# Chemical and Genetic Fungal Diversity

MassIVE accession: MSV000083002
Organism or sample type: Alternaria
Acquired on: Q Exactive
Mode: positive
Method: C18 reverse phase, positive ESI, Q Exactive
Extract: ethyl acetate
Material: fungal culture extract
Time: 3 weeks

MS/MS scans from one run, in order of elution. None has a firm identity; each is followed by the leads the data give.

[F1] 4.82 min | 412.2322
strong (>30%): 95.085 [C7H11+] 145.101 [C11H13+] 159.117 [C12H15+] 173.132 [C13H17+] 187.148 [C14H19+] 201.127 [C14H17O+] 217.158 [C15H21O+ (loss of C6H13NO6)] 219.138 [C14H19O2+ (loss of C7H15NO5)] 245.153 [C16H21O2+ (loss of C5H13NO5)] 263.164 [C16H23O3+ (loss of C5H11NO4)] 295.169 [C20H23O2+ (loss of CH11NO5)] 313.179 [C20H25O3+ (loss of CH9NO4)] 323.164 [C21H23O3+ (loss of H11NO4)] 331.190 [C20H27O4+ (loss of CH7NO3)] 341.174 [C21H25O4+ (loss of H9NO3)] 359.184 [C21H27O5+ (loss of 2 H2O + NH3)] 371.219 377.195 [C21H29O6+ (loss of H2O + NH3)]
Interpretation: Best ion formula, uncertain: C21H34NO7+. (p = 0.81)

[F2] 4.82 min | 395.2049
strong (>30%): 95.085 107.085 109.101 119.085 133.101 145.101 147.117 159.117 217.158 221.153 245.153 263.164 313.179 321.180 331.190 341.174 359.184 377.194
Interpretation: Neutral losses: H2O to 377.194, 2 H2O to 359.184, 3 H2O to 341.174, C5H8O4 to 263.164. Candidate ion formulas, none certain: C21H31O7+, score 0.84. If right, neutral C21H30O7, [M+H]+. Under C21H31O7+: peaks explained: 359.184 C21H27O5+, 341.174 C21H25O4+, 331.190 C20H27O4+, 313.179 C20H25O3+, 263.164 C16H23O3+, 245.153 C16H21O2+, 221.153 C14H21O2+, 217.158 C15H21O+, 159.117 C12H15+, 147.117 C11H15+, 145.101 C11H13+, 133.101 C10H13+, 119.085 C9H11+, 109.101 C8H13+, 107.085 C8H11+, 95.085 C7H11+. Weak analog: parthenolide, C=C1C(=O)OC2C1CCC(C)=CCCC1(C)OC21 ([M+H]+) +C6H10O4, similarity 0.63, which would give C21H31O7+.

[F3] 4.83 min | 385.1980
strong (>30%): 245.151 [C14H22NaO2+ (loss of C7H8O3)] 385.198 [C21H30NaO5+ precursor]
medium (5-30%): 163.036 [C7H8NaO3+]
weak (<5%): 81.070 85.028 95.085 109.101 133.101 137.057 159.117 161.096 168.102 203.104 246.154 255.101 269.117 317.138 325.180
Interpretation: Ion C21H30NaO5+, likely [M+Na]+ of C21H30O5; structure open. (p = 0.85)

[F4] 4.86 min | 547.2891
strong (>30%): 85.066 407.257 [C27H35O3+ (loss of C3H8O6)] 425.268 [C27H37O4+ (loss of C3H6O5)] 547.288 [C30H43O9+ precursor]
medium (5-30%): 95.085 [C7H11+] 113.060 [C6H9O2+] 123.080 [C8H11O+] 283.169 [C19H23O2+] 311.200 [C21H27O2+] 313.216 [C21H29O2+] 335.200 [C23H27O2+] 337.216 [C23H29O2+] 357.205 [C22H29O4+ (loss of C8H14O5)] 389.247 [C27H33O2+ (loss of C3H10O7)] 420.070 426.271 511.269 [C30H39O7+ (loss of 2 H2O)] 529.278 [C30H41O8+ (loss of H2O)]
Interpretation: Best ion formula, uncertain: C30H43O9+. (p = 0.59)

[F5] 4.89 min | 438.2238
strong (>30%): 419.203 438.223 [C24H33NNaO5+ precursor]
medium (5-30%): 69.070 [C5H9+] 81.070 [C6H9+] 95.085 [C7H11+] 107.085 [C8H11+] 109.101 [C8H13+] 123.117 [C9H15+] 210.037 [C7H9NNaO5+] 394.198 [C22H29NNaO4+ (loss of C2H4O)] 401.192 402.196 403.209 420.207
weak (<5%): 119.085 [C9H11+] 121.101 173.096 [C12H13O+] 281.153 [C19H21O2+ (loss of C5H12NNaO3)]
Interpretation: Ion C24H33NNaO5+, likely [M+Na]+ of C24H33NO5; structure open. (p = 0.91)

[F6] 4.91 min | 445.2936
strong (>30%): 267.174 [C19H23O+ (loss of C8H18O4)] 404.204 409.273 [C27H37O3+ (loss of 2 H2O)] 427.283 [C27H39O4+ (loss of H2O)] 445.294 [C27H41O5+ precursor]
medium (5-30%): 85.065 [C5H9O+] 113.059 [C6H9O2+] 285.184 [C19H25O2+ (loss of C8H16O3)] 310.070 313.215 [C21H29O2+ (loss of C6H12O3)] 342.062 353.077 369.241 [C24H33O3+ (loss of C3H8O2)] 390.071 391.262 [C27H35O2+ (loss of 3 H2O)] 399.082 410.276 427.059
Interpretation: Ion C27H41O5+, likely [M+H]+ of C27H40O5; structure open. Class: Steroids and steroid derivatives. (p = 0.78)

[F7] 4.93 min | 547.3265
strong (>30%): 367.263 [C25H35O2+ (loss of C6H12O6)] 385.273 [C25H37O3+ (loss of C6H10O5)] 407.258 425.268 [C27H37O4+ (loss of C4H10O4)]
medium (5-30%): 81.070 [C6H9+] 85.065 [C5H9O+] 95.085 [C7H11+] 107.085 [C8H11+] 109.101 [C8H13+] 121.101 123.080 [C8H11O+] 133.101 [C10H13+] 135.117 [C10H15+] 147.117 [C11H15+] 283.169 [C19H23O2+] 313.215 [C21H29O2+] 349.253 [C25H33O+ (loss of C6H14O7)] 386.276
Interpretation: Ion C31H47O8+, likely [M+H]+ of C31H46O8; structure open. A better scan would help confirm this. (p = 0.76)

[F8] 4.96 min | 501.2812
strong (>30%): 501.282 [C27H42NaO7+ precursor]
medium (5-30%): 483.271 [C27H40NaO6+ (loss of H2O)]
weak (<5%): 70.065 81.070 [C6H9+] 97.065 109.101 [C8H13+] 123.080 123.117 190.049 203.106 [C13H15O2+] 221.078 [C10H14NaO4+] 314.047 358.038 376.047 423.253 [C27H35O4+ (loss of H7NaO3)] 465.264 483.087 484.273
Interpretation: Ion C27H42NaO7+, likely [M+Na]+ of C27H42O7; structure open. A better scan would help confirm this. (p = 0.88)

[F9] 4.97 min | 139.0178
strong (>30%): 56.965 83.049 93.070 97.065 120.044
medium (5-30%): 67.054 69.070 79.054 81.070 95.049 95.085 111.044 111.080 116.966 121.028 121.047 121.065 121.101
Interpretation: Probably not a sample metabolite as such: calcium adduct ion, CaC4H7N2O+. A better scan would help confirm this. (p = 0.77)

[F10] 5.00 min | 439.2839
strong (>30%): 69.070 [C5H9+] 81.070 [C6H9+] 83.085 [C6H11+] 95.085 [C7H11+] 107.085 [C8H11+] 121.101 163.148 [C12H19+] 173.096 [C12H13O+] 394.198 395.201 421.272 [C28H37O3+ (loss of H2O)] 439.282 [C28H39O4+ precursor]
medium (5-30%): 109.101 [C8H13+] 111.080 [C7H11O+] 123.117 [C9H15+] 210.037 265.158 [C19H21O+ (loss of C9H18O3)] 267.173 [C19H23O+ (loss of C9H16O3)]
Interpretation: Composition C28H39O4+; not identified further. A better scan would help confirm this. (p = 0.95)

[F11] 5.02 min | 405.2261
strong (>30%): 373.161 405.227 [C23H33O6+ precursor]
medium (5-30%): 69.070 [C5H9+] 81.070 [C6H9+] 87.044 [C4H7O2+] 95.085 [C7H11+] 107.085 [C8H11+] 109.101 [C8H13+] 119.085 [C9H11+] 145.101 [C11H13+] 147.117 [C11H15+] 157.101 [C12H13+] 173.096 [C12H13O+] 187.148 [C14H19+] 309.184 [C21H25O2+ (loss of C2H8O4)] 327.195 [C21H27O3+ (loss of C2H6O3)] 386.200 387.216 [C23H31O5+ (loss of H2O)]
Interpretation: Best ion formula, uncertain: C23H33O6+. (p = 0.65)

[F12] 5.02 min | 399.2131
strong (>30%): 245.151 [C14H22NaO2+ (loss of C8H10O3)] 399.215 [C22H32NaO5+ precursor]
medium (5-30%): 109.101 [C8H13+] 119.085 [C9H11+] 145.101 [C11H13+] 159.117 [C12H15+] 170.045 173.132 [C13H17+] 188.055 201.163 [C15H21+ (loss of C7H11NaO5)] 230.162 246.154 248.172 370.237
weak (<5%): 81.070 [C6H9+] 95.085 [C7H11+] 107.085 [C8H11+] 229.158 [C16H21O+ (loss of C6H11NaO4)]
Interpretation: Ion C22H32NaO5+, likely [M+Na]+ of C22H32O5; structure open. (p = 0.75)

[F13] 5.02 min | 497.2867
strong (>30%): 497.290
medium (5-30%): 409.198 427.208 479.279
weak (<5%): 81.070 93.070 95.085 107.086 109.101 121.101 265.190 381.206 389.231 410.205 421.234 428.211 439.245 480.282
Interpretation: Small ions: 109.101 C8H13+, 107.086 C8H11+, 93.070 C7H9+, 81.070 C6H9+.

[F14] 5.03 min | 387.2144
strong (>30%): 387.214 [C21H32NaO5+ precursor]
medium (5-30%): 81.070 [C6H9+] 107.085 [C8H11+] 145.101 [C11H13+] 187.148 [C14H19+] 226.122 247.167 [C14H24NaO2+ (loss of C7H8O3)] 323.199 327.194 [C21H27O3+ (loss of H5NaO2)] 341.210 347.181 [C18H28NaO5+ (loss of C3H4)] 347.221 [C21H31O4+ (loss of HNaO)] 369.205
weak (<5%): 93.070 [C7H9+] 95.085 [C7H11+] 309.184 [C21H25O2+ (loss of H7NaO3)] 345.175 351.194
Interpretation: Best ion formula, uncertain: C21H32NaO5+. Another ion of the same compound would help confirm this. (p = 0.80)

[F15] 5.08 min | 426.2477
strong (>30%): 81.070 [C6H9+] 85.065 [C5H9O+] 145.101 [C11H13+] 267.174 [C19H23O+ (loss of C3H13NO6)] 287.161 409.273
medium (5-30%): 95.085 [C7H11+] 109.101 [C8H13+] 113.059 [C6H9O2+] 119.085 [C9H11+] 159.117 [C12H15+] 173.132 [C13H17+] 219.138 [C14H19O2+] 313.178 331.189 [C20H27O4+ (loss of C2H9NO3)] 341.174 [C21H25O4+ (loss of CH11NO3)] 359.184 [C21H27O5+ (loss of CH9NO2)] 367.187
Interpretation: Best ion formula, uncertain: C22H36NO7+. Another ion of the same compound would help confirm this. (p = 0.69)

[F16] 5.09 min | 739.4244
strong (>30%): 71.049 [C4H7O+] 85.028 [C4H5O2+] 129.054 [C6H9O3+] 253.195 [C19H25+]
medium (5-30%): 75.044 [C3H7O2+] 85.065 [C5H9O+] 109.101 [C8H13+] 113.059 [C6H9O2+] 121.101 127.039 [C6H7O3+] 147.065 [C6H11O4+] 147.116 [C11H15+] 157.101 [C12H13+] 159.117 [C12H15+] 254.198 271.205 [C19H27O+] 579.316 [C31H47O10+ (loss of C8H16O3)] 721.414 [C39H61O12+ (loss of H2O)]
Interpretation: [M+H]+ of C39H62O13; a weak lead is CC1OC(OC2C(OC3CCC4(C)C(=CCC5C4CCC4(C)C5CC5OC6(CCC(CO)CO6)C(C)C54)C3)OC(CO)C(O)C2O)C(O)C(O)C1O or something close to it. Class: Steroids and steroid derivatives. (p = 0.52)

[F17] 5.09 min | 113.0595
strong (>30%): 69.033 [C4H5O+ (loss of C2H4O)] 113.059 [C6H9O2+ precursor]
medium (5-30%): 96.081
weak (<5%): 53.002 67.054 68.049 69.070 70.029 70.037 70.065 71.049 72.081 79.054 86.096 95.049 95.085 96.008 97.065
Interpretation: Tentatively (Hydroxyethyl)methacrylate, C=C(C)C(=O)OCCO (C6H10O3, [M+H-H2O]+). (p = 0.67).
Structure candidates for C6H10O3 [M+H-H2O]+, most likely first: (Hydroxyethyl)methacrylate, C=C(C)C(=O)OCCO 0.67 | none of these 0.33

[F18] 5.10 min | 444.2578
strong (>30%): 71.049 [C4H7O+] 85.065 [C5H9O+] 95.085 [C7H11+] 107.085 [C8H11+] 119.085 [C9H11+] 221.153 [C14H21O2+] 229.158 [C16H21O+] 267.174 [C19H23O+ (loss of C3H15NO7)] 285.184 [C19H25O2+ (loss of C3H13NO6)] 313.179 [C20H25O3+ (loss of C2H13NO5)] 341.174 [C21H25O4+ (loss of CH13NO4)] 359.184 [C21H27O5+ (loss of CH11NO3)] 377.195 [C21H29O6+ (loss of CH9NO2)] 407.255 409.273 425.265 427.283
medium (5-30%): 113.059 [C6H9O2+]
Interpretation: Ion C22H38NO8+, likely [M+NH4]+ of C22H34O8; structure open. (p = 0.80)

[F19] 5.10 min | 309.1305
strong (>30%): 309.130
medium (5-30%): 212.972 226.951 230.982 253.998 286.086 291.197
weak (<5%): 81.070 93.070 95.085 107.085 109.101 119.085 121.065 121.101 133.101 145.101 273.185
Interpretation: Best ion formula, uncertain: C14H22NaO6+. A better scan would help confirm this.

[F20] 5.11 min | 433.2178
strong (>30%): 401.192 [C21H30NaO6+ (loss of CH4O)] 433.219 [C22H34NaO7+ precursor]
medium (5-30%): 378.050 383.182 392.066 400.180 402.196 415.209 [C22H32NaO6+ (loss of H2O)]
weak (<5%): 81.071 [C6H9+] 102.055 120.065 287.200 [C19H27O2+ (loss of C3H7NaO5)] 295.169 [C20H23O2+ (loss of C2H11NaO5)] 299.161 [C17H24NaO3+ (loss of C5H10O4)] 313.180 [C20H25O3+ (loss of C2H9NaO4)] 331.188 [C18H28NaO4+ (loss of C4H6O3)] 397.198 414.231
Interpretation: Ion C22H34NaO7+, likely [M+Na]+ of C22H34O7; structure open. (p = 0.86)

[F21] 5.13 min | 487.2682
strong (>30%): 107.085 [C8H11+] 177.164 [C13H21+] 390.071
medium (5-30%): 69.070 [C5H9+] 81.070 [C6H9+] 95.085 [C7H11+] 97.065 [C6H9O+] 109.101 [C8H13+] 111.080 [C7H11O+] 121.101 123.117 [C9H15+] 203.106 [C13H15O2+] 273.076 [C15H13O5+] 313.216 [C21H29O2+ (loss of C7H10O5)] 341.211 [C22H29O3+ (loss of C6H10O4)] 409.273 [C27H37O3+ (loss of CH2O4)] 446.133 469.250
Interpretation: Best ion formula, uncertain: C28H39O7+. (p = 0.71)

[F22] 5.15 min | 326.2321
strong (>30%): 62.060 81.070 [C6H9+] 95.049 [C6H7O+] 95.085 [C7H11+] 107.085 [C8H11+] 109.065 [C7H9O+] 109.101 [C8H13+] 116.070 119.085 [C9H11+] 133.101 [C10H13+ (loss of C8H19NO4)] 135.117 [C10H15+ (loss of C8H17NO4)] 145.101 [C11H13+ (loss of C7H19NO4)] 159.117 [C12H15+ (loss of C6H17NO4)] 187.148 271.133 289.181 308.188 309.184
Interpretation: Best ion formula, uncertain: C18H32NO4+. (p = 0.77)

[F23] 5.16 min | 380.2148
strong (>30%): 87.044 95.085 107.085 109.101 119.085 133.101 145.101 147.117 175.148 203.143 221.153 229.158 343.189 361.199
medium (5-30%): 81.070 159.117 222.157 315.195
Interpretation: Composition C21H31O6+; not identified further. What was isolated is the M+1 isotope of that ion. (p = 0.97)

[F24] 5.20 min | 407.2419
strong (>30%): 81.070 [C6H9+] 109.101 [C8H13+] 119.085 [C9H11+] 120.065 123.044 [C7H7O2+] 133.101 [C10H13+] 189.164 [C14H21+] 213.127 [C15H17O+ (loss of C8H18O5)] 231.138 [C15H19O2+ (loss of C8H16O4)] 249.149 [C15H21O3+ (loss of C8H14O3)] 329.210 [C21H29O3+ (loss of C2H6O3)] 389.235 407.243 [C23H35O6+ precursor]
medium (5-30%): 107.085 [C8H11+] 141.054 [C7H9O3+] 145.101 [C11H13+] 147.117 [C11H15+] 311.199 [C21H27O2+ (loss of C2H8O4)]
Interpretation: Ion C23H35O6+, likely [M+H]+ of C23H34O6; structure open. (p = 0.79)

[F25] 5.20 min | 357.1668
strong (>30%): 217.120 [C12H18NaO2+ (loss of C7H8O3)] 357.166 [C19H26NaO5+ precursor]
medium (5-30%): 163.036 [C7H8NaO3+ (loss of C12H18O2)]
weak (<5%): 62.060 81.070 95.085 107.085 109.101 121.101 133.101 145.101 161.132 [C12H17+ (loss of C7H9NaO5)] 176.070 218.123 238.180 298.180 339.192 340.063
Interpretation: Ion C19H26NaO5+, likely [M+Na]+ of C19H26O5; structure open. (p = 0.86)
